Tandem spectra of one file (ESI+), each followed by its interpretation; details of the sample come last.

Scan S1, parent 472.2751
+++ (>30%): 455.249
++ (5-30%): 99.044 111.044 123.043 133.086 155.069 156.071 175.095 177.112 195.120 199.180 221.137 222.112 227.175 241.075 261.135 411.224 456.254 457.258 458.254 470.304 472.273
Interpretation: Tentative composition C20H42NO11+. (p = 0.85). Observed at 3.3 min.
Peaks: 472.273 = C20H42NO11+ (precursor); 455.249 = C20H39O11+ (loss of NH3); 411.224 = C18H35O10+ (loss of C2H7NO); 222.112 = C12H16NO3+; 221.137 = C10H21O5+; 177.112 = C8H17O4+; 133.086 = C6H13O3+; 111.044 = C6H7O2+; 99.044 = C5H7O2+

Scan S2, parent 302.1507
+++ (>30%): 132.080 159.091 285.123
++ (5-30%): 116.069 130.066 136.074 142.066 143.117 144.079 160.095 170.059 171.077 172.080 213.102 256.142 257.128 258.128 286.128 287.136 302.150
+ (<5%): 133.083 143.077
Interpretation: Likely trp-pro, NC(Cc1c[nH]c2ccccc12)C(=O)N1CCCC1C(=O)O or a close isomer (C16H19N3O3, [M+H]+). Likely class: Carboxylic acids and derivatives. (p = 0.88). Observed at 3.4 min.
Peaks: 302.150 = C16H20N3O3+ (precursor); 285.123 = C16H17N2O3+ (loss of NH3); 257.128 = C15H17N2O2+ (loss of CH3NO); 213.102 = C13H13N2O+ (loss of C3H7NO2); 171.077 = C7H11N2O3+; 170.059 = C11H8NO+; 159.091 = C10H11N2+; 143.117 = C7H15N2O+; 142.066 = C10H8N+
Structure candidates for C16H19N3O3 [M+H]+, most likely first: trp-pro, NC(Cc1c[nH]c2ccccc12)C(=O)N1CCCC1C(=O)O (0.88); other (0.12)

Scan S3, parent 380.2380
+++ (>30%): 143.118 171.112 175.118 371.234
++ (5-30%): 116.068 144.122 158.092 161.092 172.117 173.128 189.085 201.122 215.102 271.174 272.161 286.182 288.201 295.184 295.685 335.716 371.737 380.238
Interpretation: By mass alone: 158.092 C6H12N3O2+, 143.118 C7H15N2O+. Observed at 3.4 min.

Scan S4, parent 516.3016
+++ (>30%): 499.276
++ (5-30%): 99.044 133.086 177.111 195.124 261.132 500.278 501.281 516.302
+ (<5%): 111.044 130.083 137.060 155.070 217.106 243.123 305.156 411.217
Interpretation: C22H46NO12+; most likely C22H42O12 as [M+NH4]+. No structure assigned. (p = 0.79). Observed at 3.4 min.
Peaks: 516.302 = C22H46NO12+ (precursor); 499.276 = C22H43O12+ (loss of NH3); 261.132 = C12H21O6+; 243.123 = C12H19O5+; 217.106 = C10H17O5+; 195.124 = C8H19O5+; 177.111 = C8H17O4+; 155.070 = C8H11O3+; 137.060 = C8H9O2+; 133.086 = C6H13O3+; 99.044 = C5H7O2+
Structure candidates for C22H42O12 [M+NH4]+, most likely first: OCCOCCOCCOCCOC1COC2C(OCCOCCOCCOCCO)COC12 (0.46); O=C(CCCCC(=O)OCCOCCOCCOCCO)OCCOCCOCCOCCO (0.07); other (0.47)

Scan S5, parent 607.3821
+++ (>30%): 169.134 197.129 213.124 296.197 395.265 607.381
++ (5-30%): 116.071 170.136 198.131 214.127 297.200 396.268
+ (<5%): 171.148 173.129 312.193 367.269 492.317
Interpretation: [M+H]+ of C30H50N6O7; a weak lead is CC(C)C(NC(=O)C1CCCN1)C(=O)NC(C(=O)NC(C(=O)N1CCCC1C(=O)N1CCCC1C(=O)O)C(C)C)C(C)C or something close to it. Likely class: Polypeptides. (p = 0.63). Observed at 3.5 min.
Peaks: 607.381 = C30H51N6O7+ (precursor); 492.317 = C25H42N5O5+; 395.265 = C20H35N4O4+; 296.197 = C15H26N3O3+; 213.124 = C10H17N2O3+; 197.129 = C10H17N2O2+; 173.129 = C8H17N2O2+; 169.134 = C9H17N2O+; 116.071 = C5H10NO2+
Structure candidates for C30H50N6O7 [M+H]+, most likely first: CC(C)C(NC(=O)C1CCCN1)C(=O)NC(C(=O)NC(C(=O)N1CCCC1C(=O)N1CCCC1C(=O)O)C(C)C)C(C)C (0.63); CC(C)C(N)C(=O)N1CCCC1C(=O)NC(C(=O)NC(C(=O)N1CCCC1C(=O)N1CCCC1C(=O)O)C(C)C)C(C)C (in silico) (0.04); other (0.33)

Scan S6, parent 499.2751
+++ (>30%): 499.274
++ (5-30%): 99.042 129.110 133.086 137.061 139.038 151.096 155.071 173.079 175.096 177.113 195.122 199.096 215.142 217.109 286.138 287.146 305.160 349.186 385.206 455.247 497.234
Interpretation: [M+H]+ of C22H42O12; a weak lead is O=C(CCCCC(=O)OCCOCCOCCOCCO)OCCOCCOCCOCCO or something close to it. Observed at 3.5 min.

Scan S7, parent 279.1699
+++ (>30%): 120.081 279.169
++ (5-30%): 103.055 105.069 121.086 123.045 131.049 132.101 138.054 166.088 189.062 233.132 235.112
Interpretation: [M+H]+ of C15H22N2O3; a weak lead is 2-[[(2S)-2-amino-3-phenylpropanoyl]amino]hexanoic acid, CCCCC(NC(=O)C(N)Cc1ccccc1)C(=O)O or something close to it. Likely class: Carboxylic acids and derivatives. (p = 0.52). Observed at 3.5 min.
Peaks: 279.169 = C15H23N2O3+ (precursor); 138.054 = C7H8NO2+; 132.101 = C6H14NO2+; 131.049 = C9H7O+; 123.045 = C7H7O2+; 120.081 = C8H10N+; 105.069 = C8H9+

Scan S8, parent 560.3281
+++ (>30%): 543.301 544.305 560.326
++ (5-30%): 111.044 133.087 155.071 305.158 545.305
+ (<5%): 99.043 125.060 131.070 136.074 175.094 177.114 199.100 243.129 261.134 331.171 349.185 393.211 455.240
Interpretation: Tentative composition C24H50NO13+. (p = 0.66). Observed at 3.5 min.
Peaks: 560.326 = C24H50NO13+ (precursor); 543.301 = C24H47O13+ (loss of NH3); 305.158 = C14H25O7+; 155.071 = C8H11O3+; 133.087 = C6H13O3+; 131.070 = C6H11O3+; 111.044 = C6H7O2+
Structure candidates for C24H46O13 [M+NH4]+, most likely first: OCCOCCOCCOCCOCCOC1COC2C(OCCOCCOCCOCCO)COC12 (in silico) (0.09); OCCOCCOCCOCCOCCOC=COC=COCCOCCOCCOCCOCCO (in silico) (0.04); O=C(O)CCCCC(=O)OCCOCCOCCOCCOCCOCCOCCOCCOCCO (0.03); other (0.84)

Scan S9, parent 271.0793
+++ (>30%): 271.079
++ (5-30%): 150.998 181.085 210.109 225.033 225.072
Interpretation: Composition C10H16NaO7+; not identified further. Observed at 3.5 min.

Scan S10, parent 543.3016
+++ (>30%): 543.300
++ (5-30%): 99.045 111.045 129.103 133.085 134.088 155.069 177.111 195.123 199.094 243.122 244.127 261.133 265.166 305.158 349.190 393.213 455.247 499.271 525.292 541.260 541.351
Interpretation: Losses from the precursor: H2O to 525.292. By mass alone: 129.103 C6H13N2O+, 111.045 C6H7O2+. Observed at 3.5 min.

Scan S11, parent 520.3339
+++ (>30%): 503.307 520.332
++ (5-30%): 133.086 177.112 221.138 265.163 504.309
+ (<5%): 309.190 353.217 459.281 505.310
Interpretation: [M+NH4]+ of C22H46O12, probably undecaethylene glycol, OCCOCCOCCOCCOCCOCCOCCOCCOCCOCCOCCO. Likely class: Organooxygen compounds. (p = 0.85). Observed at 3.6 min.
Peaks: 520.332 = C22H50NO12+ (precursor); 503.307 = C22H47O12+ (loss of NH3); 221.138 = C10H21O5+ (*CCOCCOCCOCCOCCO); 177.112 = C8H17O4+ (*CCOCCOCCOCCO); 133.086 = C6H13O3+ (*CCOCCOCCO)
Structure candidates for C22H46O12 [M+NH4]+, most likely first: undecaethylene glycol, OCCOCCOCCOCCOCCOCCOCCOCCOCCOCCOCCO (0.85); other (0.15)

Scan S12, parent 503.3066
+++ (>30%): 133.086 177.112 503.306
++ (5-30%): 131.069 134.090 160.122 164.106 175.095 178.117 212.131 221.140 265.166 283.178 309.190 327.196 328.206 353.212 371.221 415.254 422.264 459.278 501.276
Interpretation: [M+H]+ of C22H46O12, probably undecaethylene glycol, OCCOCCOCCOCCOCCOCCOCCOCCOCCOCCOCCO. Likely class: Organooxygen compounds. (p = 0.74). Observed at 3.6 min.
Peaks: 503.306 = C22H47O12+ (precursor); 459.278 = C20H43O11+ (loss of C2H4O); 415.254 = C18H39O10+ (*OCCOCCOCCOCCOCCOCCOCCOCCOCCO); 309.190 = C14H29O7+ (*CCOCCOCCOCCOCCOCCOCCO); 265.166 = C12H25O6+ (*CCOCCOCCOCCOCCOCCO); 221.140 = C10H21O5+ (*CCOCCOCCOCCOCCO); 177.112 = C8H17O4+ (*CCOCCOCCOCCO); 175.095 = C8H15O4+; 133.086 = C6H13O3+ (*CCOCCOCCO); 131.069 = C6H11O3+
Structure candidates for C22H46O12 [M+H]+, most likely first: undecaethylene glycol, OCCOCCOCCOCCOCCOCCOCCOCCOCCOCCOCCO (0.74); other (0.26)

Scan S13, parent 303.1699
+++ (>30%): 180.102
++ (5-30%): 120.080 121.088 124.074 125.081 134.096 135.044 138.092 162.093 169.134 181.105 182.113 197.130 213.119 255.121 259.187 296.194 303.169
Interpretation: Tentative composition C17H23N2O3+. The call may need more than this one scan. (p = 0.57). Observed at 3.6 min.
Peaks: 303.169 = C17H23N2O3+ (precursor); 180.102 = C10H14NO2+; 169.134 = C9H17N2O+; 135.044 = C8H7O2+; 134.096 = C9H12N+; 120.080 = C8H10N+
Structure candidates for C17H22N2O3 [M+H]+, most likely first: CCC1=C(C)C(=O)NC1=Cc1[nH]c(C)c(CCC(=O)O)c1C (0.11); other (0.89)

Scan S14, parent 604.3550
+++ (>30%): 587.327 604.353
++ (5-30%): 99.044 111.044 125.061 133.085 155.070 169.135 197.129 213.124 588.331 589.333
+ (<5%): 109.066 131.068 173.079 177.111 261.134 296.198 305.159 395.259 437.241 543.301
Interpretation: Tentative composition C26H54NO14+. (p = 0.54). Observed at 3.6 min.
Peaks: 604.353 = C26H54NO14+ (precursor); 587.327 = C26H51O14+ (loss of NH3); 305.159 = C14H25O7+; 261.134 = C12H21O6+; 155.070 = C8H11O3+; 133.085 = C6H13O3+; 111.044 = C6H7O2+; 99.044 = C5H7O2+
Structure candidates for C26H50O14 [M+NH4]+, most likely first: OCCOCCOCCOCCOCCOC1COC2C(OCCOCCOCCOCCOCCO)COC12 (in silico) (0.08); O=C(CCCCC(=O)OCCOCCOCCOCCOCCO)OCCOCCOCCOCCOCCO (in silico) (0.03); other (0.89)

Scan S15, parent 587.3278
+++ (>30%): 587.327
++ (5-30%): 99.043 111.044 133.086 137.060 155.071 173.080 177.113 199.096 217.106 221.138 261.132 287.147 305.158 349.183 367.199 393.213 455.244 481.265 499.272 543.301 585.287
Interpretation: By mass alone: 155.071 C8H11O3+. Observed at 3.6 min.

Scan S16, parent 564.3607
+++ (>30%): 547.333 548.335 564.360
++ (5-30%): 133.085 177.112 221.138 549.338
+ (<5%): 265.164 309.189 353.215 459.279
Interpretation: [M+NH4]+ of C24H50O13, probably dodecaethylene glycol, OCCOCCOCCOCCOCCOCCOCCOCCOCCOCCOCCOCCO. Likely class: Organooxygen compounds. (p = 0.81). Observed at 3.6 min.
Peaks: 564.360 = C24H54NO13+ (precursor); 547.333 = C24H51O13+ (loss of NH3); 309.189 = C14H29O7+ (*CCOCCOCCOCCOCCOCCOCCO); 221.138 = C10H21O5+ (*CCOCCOCCOCCOCCO); 177.112 = C8H17O4+ (*CCOCCOCCOCCO); 133.085 = C6H13O3+ (*CCOCCOCCO)
Structure candidates for C24H50O13 [M+NH4]+, most likely first: dodecaethylene glycol, OCCOCCOCCOCCOCCOCCOCCOCCOCCOCCOCCOCCO (0.81); other (0.19)

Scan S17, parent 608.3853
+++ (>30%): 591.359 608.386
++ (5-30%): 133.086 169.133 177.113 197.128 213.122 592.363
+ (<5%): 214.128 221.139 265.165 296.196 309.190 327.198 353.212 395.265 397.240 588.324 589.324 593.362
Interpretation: [M+NH4]+ of C26H54O14, probably HO-PEG13-OH, OCCOCCOCCOCCOCCOCCOCCOCCOCCOCCOCCOCCOCCO. (p = 0.71). Observed at 3.7 min.
Peaks: 608.386 = C26H58NO14+ (precursor); 591.359 = C26H55O14+ (loss of NH3); 309.190 = C14H29O7+ (*CCOCCOCCOCCOCCOCCOCCO); 265.165 = C12H25O6+ (*CCOCCOCCOCCOCCOCCO); 221.139 = C10H21O5+ (*CCOCCOCCOCCOCCO); 133.086 = C6H13O3+ (*CCOCCOCCO)
Structure candidates for C26H54O14 [M+NH4]+, most likely first: HO-PEG13-OH, OCCOCCOCCOCCOCCOCCOCCOCCOCCOCCOCCOCCOCCO (0.71); other (0.29)

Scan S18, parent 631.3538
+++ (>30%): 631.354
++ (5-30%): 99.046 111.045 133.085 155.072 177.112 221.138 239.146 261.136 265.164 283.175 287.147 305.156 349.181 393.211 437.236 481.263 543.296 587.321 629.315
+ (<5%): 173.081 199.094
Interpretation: Tentative composition C28H55O15+. This scan alone may not settle the call. Observed at 3.7 min.

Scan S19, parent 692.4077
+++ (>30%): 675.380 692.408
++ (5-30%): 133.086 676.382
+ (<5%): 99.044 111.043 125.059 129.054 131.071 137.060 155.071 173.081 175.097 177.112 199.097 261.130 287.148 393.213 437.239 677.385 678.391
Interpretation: C30H62NO16+; most likely C30H58O16 as [M+NH4]+. No structure assigned. (p = 0.90). Observed at 3.7 min.
Peaks: 692.408 = C30H62NO16+ (precursor); 675.380 = C30H59O16+ (loss of NH3); 287.148 = C14H23O6+; 177.112 = C8H17O4+; 175.097 = C8H15O4+; 173.081 = C8H13O4+; 155.071 = C8H11O3+; 137.060 = C8H9O2+; 133.086 = C6H13O3+; 131.071 = C6H11O3+; 129.054 = C6H9O3+; 125.059 = C7H9O2+; 99.044 = C5H7O2+
Structure candidates for C30H58O16 [M+NH4]+, most likely first: OCCOCCOCCOCCOCCOCCOC1COC2C(OCCOCCOCCOCCOCCOCCO)COC12 (in silico) (0.08); O=C(O)CCCCC(=O)OCCOCCOCCOCCOCCOCCOCCOCCOCCOCCOCCOCCO (0.04); O=C(CCCCC(=O)OCCOCCOCCOCCOCCOCCO)OCCOCCOCCOCCOCCOCCO (in silico) (0.03); other (0.85)

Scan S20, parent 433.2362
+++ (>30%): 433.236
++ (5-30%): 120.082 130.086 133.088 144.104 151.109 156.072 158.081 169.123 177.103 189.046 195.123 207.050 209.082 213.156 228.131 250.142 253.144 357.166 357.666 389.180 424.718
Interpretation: By mass alone: 169.123 C10H17O2+. Observed at 3.7 min.

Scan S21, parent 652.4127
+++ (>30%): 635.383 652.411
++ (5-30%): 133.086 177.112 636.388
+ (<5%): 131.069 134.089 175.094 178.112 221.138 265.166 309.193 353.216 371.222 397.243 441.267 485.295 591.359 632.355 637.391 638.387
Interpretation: [M+NH4]+ of C28H58O15, probably HO-PEG14-OH, OCCOCCOCCOCCOCCOCCOCCOCCOCCOCCOCCOCCOCCOCCO. Likely class: Organooxygen compounds. (p = 0.80). Observed at 3.7 min.
Peaks: 652.411 = C28H62NO15+ (precursor); 635.383 = C28H59O15+ (loss of NH3); 591.359 = C26H55O14+ (*OCCOCCOCCOCCOCCOCCOCCOCCOCCOCCOCCOCCOCCO); 353.216 = C16H33O8+ (*CCOCCOCCOCCOCCOCCOCCOCCO); 309.193 = C14H29O7+ (*CCOCCOCCOCCOCCOCCOCCO); 265.166 = C12H25O6+ (*CCOCCOCCOCCOCCOCCO); 221.138 = C10H21O5+ (*CCOCCOCCOCCOCCO); 177.112 = C8H17O4+ (*CCOCCOCCOCCO); 133.086 = C6H13O3+ (*CCOCCOCCO)
Structure candidates for C28H58O15 [M+NH4]+, most likely first: HO-PEG14-OH, OCCOCCOCCOCCOCCOCCOCCOCCOCCOCCOCCOCCOCCOCCO (0.80); other (0.20)

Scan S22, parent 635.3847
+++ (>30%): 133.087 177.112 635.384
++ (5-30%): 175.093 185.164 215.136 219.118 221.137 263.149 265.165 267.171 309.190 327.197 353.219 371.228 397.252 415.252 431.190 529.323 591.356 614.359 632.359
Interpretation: [M+H]+ of C28H58O15, probably HO-PEG14-OH, OCCOCCOCCOCCOCCOCCOCCOCCOCCOCCOCCOCCOCCOCCO. Likely class: Organooxygen compounds. (p = 0.78). Observed at 3.7 min.
Peaks: 635.384 = C28H59O15+ (precursor); 591.356 = C26H55O14+ (loss of C2H4O); 529.323 = C24H49O12+ (*CCOCCOCCOCCOCCOCCOCCOCCOCCOCCOCCOCCO); 415.252 = C18H39O10+ (*OCCOCCOCCOCCOCCOCCOCCOCCOCCO); 371.228 = C16H35O9+ (*OCCOCCOCCOCCOCCOCCOCCOCCO); 353.219 = C16H33O8+ (*CCOCCOCCOCCOCCOCCOCCOCCO); 327.197 = C21H27O3+; 309.190 = C14H29O7+ (*CCOCCOCCOCCOCCOCCOCCO); 265.165 = C12H25O6+ (*CCOCCOCCOCCOCCOCCO); 263.149 = C12H23O6+; 219.118 = C17H15+; 177.112 = C8H17O4+ (*CCOCCOCCOCCO); 133.087 = C6H13O3+ (*CCOCCOCCO)
Structure candidates for C28H58O15 [M+H]+, most likely first: HO-PEG14-OH, OCCOCCOCCOCCOCCOCCOCCOCCOCCOCCOCCOCCOCCOCCO (0.78); other (0.22)

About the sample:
Organism: Homo sapiens
Instrument: maXis
Study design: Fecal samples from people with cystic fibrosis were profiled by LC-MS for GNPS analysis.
Clinical group: cystic fibrosis
Material: feces
Study: CF Fecal study
Keywords: cystic fibrosis, fecal
